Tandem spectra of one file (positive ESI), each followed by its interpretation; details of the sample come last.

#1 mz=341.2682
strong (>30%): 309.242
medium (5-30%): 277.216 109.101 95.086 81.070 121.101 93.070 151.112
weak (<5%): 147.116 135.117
C20H37O4+; most likely C20H36O4 as [M+H]+. No structure assigned. A better scan would help confirm this. Observed at 5.6 min.
Peak formulas, by exact mass: 309.242 C19H33O3+ | 277.216 C18H29O2+ | 151.112 C10H15O+ | 147.116 C11H15+ | 135.117 C10H15+ | 121.101 C9H13+ | 109.101 C8H13+ | 95.086 C7H11+ | 93.070 C7H9+ | 81.070 C6H9+

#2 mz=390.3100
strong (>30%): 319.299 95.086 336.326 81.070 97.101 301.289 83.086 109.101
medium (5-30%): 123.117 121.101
Low-mass fragments fit 123.117 C9H15+, 121.101 C9H13+, 109.101 C8H13+, 97.101 C7H13+, 95.086 C7H11+, 83.086 C6H11+, 81.070 C6H9+. Observed at 5.6 min.

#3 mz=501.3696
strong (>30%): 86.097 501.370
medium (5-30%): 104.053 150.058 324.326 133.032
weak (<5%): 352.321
Best ion formula, uncertain: C27H53N2O4S+. Class: Carboxylic acids and derivatives. Observed at 5.7 min.
Peak formulas, by exact mass: 501.370 C27H53N2O4S+ precursor | 352.321 C22H42NO2+ | 324.326 C21H42NO+ | 150.058 C5H12NO2S+ | 133.032 C5H9O2S+ | 104.053 C4H10NS+ | 86.097 C5H12N+

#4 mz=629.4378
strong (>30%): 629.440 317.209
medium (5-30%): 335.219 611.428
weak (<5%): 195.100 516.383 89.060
C36H62NaO7+; most likely C36H62O7 as [M+Na]+. No structure assigned. Class: Fatty Acyls. Observed at 5.7 min.
Peak formulas, by exact mass: 629.440 C36H62NaO7+ precursor | 611.428 C36H60NaO6+ | 335.219 C18H32NaO4+ | 317.209 C18H30NaO3+

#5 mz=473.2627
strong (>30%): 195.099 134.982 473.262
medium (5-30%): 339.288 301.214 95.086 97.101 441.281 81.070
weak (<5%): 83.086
[M+Na]+ of C22H43O7P; a weak lead is CCCCCCCCC=CCCCCCCCC(=O)OCC(O)COP(=O)(O)OC or something close to it. Class: Glycerophospholipids. Observed at 5.7 min.
Structure candidates for C22H43O7P [M+Na]+, most likely first: CCCCCCCCC=CCCCCCCCC(=O)OCC(O)COP(=O)(O)OC (0.35) | CCCCCCCCC=CCCCCCCCC(=O)OC(CO)COP(=O)(O)OC (0.25) | not listed (0.40)
Peak formulas, by exact mass: 473.262 C22H43NaO7P+ precursor | 195.099 C9H16NaO3+ | 134.982 CH5NaO4P+ | 97.101 C7H13+ | 95.086 C7H11+ | 83.086 C6H11+ | 81.070 C6H9+

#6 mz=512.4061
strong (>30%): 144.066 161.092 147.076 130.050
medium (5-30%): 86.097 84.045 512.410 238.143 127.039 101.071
Best ion formula, uncertain: C28H54N3O5+. Another ion of the same compound would help confirm this. Observed at 5.6 min.
Peak formulas, by exact mass: 512.410 C28H54N3O5+ precursor | 238.143 C13H20NO3+ | 161.092 C6H13N2O3+ | 147.076 C5H11N2O3+ | 144.066 C6H10NO3+ | 130.050 C5H8NO3+ | 127.039 C6H7O3+ | 101.071 C4H9N2O+ | 86.097 C5H12N+ | 84.045 C4H6NO+

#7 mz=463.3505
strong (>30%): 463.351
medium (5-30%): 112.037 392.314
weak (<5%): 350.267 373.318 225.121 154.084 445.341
C25H48N2NaO4+; most likely C25H48N2O4 as [M+Na]+. No structure assigned. Class: Carboxylic acids and derivatives. A better scan would help confirm this. Observed at 5.7 min.
Structure candidates for C25H48N2O4 [M+Na]+, most likely first: CCCCCCCCCCCCCCCC(=O)NC(C(=O)NC(C)C(=O)O)C(C)CC (in silico) (0.07) | CCCCCCCCCCCCCCCC(=O)NC(CC(C)C)C(=O)NC(C)C(=O)O (in silico) (0.06) | not listed (0.87)
Peak formulas, by exact mass: 463.351 C25H48N2NaO4+ precursor | 445.341 C25H46N2NaO3+ | 373.318 C22H42N2NaO+ | 225.121 C9H18N2NaO3+ | 154.084 C6H13NNaO2+ | 112.037 C3H7NNaO2+

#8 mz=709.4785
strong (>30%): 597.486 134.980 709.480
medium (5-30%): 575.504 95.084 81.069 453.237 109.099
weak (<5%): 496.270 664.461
C38H71NaO8P+; most likely C38H71O8P as [M+Na]+. No structure assigned. Observed at 5.7 min.

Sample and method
Sample origin: Zea mays, Bacillus subtilis
Instrument: Q-Exactive
Preparation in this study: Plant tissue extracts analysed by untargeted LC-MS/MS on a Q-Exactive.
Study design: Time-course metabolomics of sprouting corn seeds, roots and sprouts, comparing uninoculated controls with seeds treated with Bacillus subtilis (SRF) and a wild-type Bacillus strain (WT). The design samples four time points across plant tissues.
Time: time point T2
Material: seed
Project: Corn Time Laps II
